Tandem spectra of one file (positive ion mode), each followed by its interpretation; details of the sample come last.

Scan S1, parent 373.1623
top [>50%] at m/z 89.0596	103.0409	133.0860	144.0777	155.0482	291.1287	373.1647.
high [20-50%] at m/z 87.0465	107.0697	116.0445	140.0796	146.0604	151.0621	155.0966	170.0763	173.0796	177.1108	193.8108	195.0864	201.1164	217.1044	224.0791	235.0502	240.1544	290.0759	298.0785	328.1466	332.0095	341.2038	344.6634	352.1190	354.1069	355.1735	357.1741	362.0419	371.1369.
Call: Fragments with one fitting formula: 133.0860 C6H13O3+, 107.0697 C4H11O3+, 89.0596 C4H9O2+. Commonly read as 133.0860 (polyethylene glycol unit), 89.0596 (polyethylene glycol unit), though other structures fit. Formula: undetermined. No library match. Retention 2.3 min.

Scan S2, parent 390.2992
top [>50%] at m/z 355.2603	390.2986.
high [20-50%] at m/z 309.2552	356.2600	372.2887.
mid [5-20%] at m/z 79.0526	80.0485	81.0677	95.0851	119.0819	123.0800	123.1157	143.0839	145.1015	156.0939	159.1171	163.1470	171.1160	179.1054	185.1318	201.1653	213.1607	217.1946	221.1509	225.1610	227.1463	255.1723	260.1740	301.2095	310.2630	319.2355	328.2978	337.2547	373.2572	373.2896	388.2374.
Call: The ion is C24H40NO3+. Retention 3.0 min.

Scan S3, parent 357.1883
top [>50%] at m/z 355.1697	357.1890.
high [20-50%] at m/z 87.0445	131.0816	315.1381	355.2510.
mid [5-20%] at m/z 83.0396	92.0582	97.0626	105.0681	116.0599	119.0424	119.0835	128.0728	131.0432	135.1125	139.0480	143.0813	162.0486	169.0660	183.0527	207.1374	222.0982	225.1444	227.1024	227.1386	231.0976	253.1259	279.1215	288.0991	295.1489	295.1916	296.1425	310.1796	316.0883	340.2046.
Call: Fragments with one fitting formula: 143.0813 C6H11N2O2+, 135.1125 C5H15N2O2+, 87.0445 C4H7O2+. Formula: undetermined. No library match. Retention 2.8 min.

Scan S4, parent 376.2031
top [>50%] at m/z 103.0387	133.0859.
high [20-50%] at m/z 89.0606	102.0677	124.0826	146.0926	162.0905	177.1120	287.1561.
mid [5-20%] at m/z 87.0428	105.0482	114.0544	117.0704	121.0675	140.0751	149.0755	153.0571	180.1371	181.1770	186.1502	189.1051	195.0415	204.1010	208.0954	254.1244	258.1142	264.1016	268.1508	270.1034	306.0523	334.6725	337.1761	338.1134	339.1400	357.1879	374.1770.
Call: Fragments with one fitting formula: 133.0859 C6H13O3+, 117.0704 C9H9+, 114.0544 C5H8NO2+, 103.0387 C4H7O3+. Commonly read as 133.0859 (polyethylene glycol unit), though other structures fit. Formula: undetermined. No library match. Retention 2.3 min.

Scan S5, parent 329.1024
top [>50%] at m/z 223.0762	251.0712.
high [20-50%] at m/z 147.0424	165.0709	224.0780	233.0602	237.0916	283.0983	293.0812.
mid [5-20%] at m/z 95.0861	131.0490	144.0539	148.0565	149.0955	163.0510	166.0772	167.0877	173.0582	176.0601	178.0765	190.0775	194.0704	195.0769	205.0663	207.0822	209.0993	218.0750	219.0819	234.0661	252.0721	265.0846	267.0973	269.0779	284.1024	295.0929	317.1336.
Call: Tentative composition C18H17O6+. Another ion of the same compound would help confirm this. Retention 2.6 min.

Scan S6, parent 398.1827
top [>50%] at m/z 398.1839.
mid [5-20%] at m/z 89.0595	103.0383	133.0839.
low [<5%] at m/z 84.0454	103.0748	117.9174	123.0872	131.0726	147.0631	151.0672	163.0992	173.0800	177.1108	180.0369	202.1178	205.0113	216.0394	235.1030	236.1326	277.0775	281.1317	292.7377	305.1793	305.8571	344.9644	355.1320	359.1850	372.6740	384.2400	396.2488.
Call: Fragments with one fitting formula: 103.0383 C4H7O3+, 89.0595 C4H9O2+. Commonly read as 89.0595 (polyethylene glycol unit), though other structures fit. Formula: undetermined. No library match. Retention 2.3 min.

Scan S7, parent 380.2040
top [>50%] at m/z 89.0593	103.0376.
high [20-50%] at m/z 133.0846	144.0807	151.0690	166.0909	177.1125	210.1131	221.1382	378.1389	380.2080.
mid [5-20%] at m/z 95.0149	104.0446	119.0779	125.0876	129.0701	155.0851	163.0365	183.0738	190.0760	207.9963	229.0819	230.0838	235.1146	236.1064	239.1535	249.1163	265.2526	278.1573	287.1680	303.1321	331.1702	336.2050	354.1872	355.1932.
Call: Fragments with one fitting formula: 155.0851 C12H11+, 144.0807 C10H10N+, 129.0701 C10H9+, 89.0593 C4H9O2+. Commonly read as 89.0593 (polyethylene glycol unit), though other structures fit. Formula: undetermined. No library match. Retention 2.3 min.

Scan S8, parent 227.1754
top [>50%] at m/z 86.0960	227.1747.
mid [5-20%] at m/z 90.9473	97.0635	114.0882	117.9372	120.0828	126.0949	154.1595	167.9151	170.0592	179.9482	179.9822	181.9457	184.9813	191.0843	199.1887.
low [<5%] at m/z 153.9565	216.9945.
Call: Tentative composition C12H23N2O2+. Retention 2.4 min.
Structure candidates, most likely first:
- Cyclo(L-leucyl-leucyl), CC(C)CC1NC(=O)C(CC(C)C)NC1=O as [M+H]+ 9%
- Crotetamide, CC=CC(=O)N(CC)C(CC)C(=O)N(C)C as [M+H]+ 5%
- Leucylleucine, CC(C)CC(N)C(=O)NC(CC(C)C)C(=O)O as [M+H-H2O]+ 5%
- none of these 81%
Annotated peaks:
- 86.0960 C5H12N+
- 154.1595 C10H20N+
- 227.1747 C12H23N2O2+ precursor

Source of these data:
Species: Homo sapiens
MS platform: maXis
Preparation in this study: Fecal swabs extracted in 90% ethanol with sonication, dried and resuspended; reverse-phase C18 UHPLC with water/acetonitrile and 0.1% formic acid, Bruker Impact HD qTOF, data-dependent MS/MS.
Extract: 90% ethanol
Material: feces (swab extract)
Data set: AMG 500 09202016
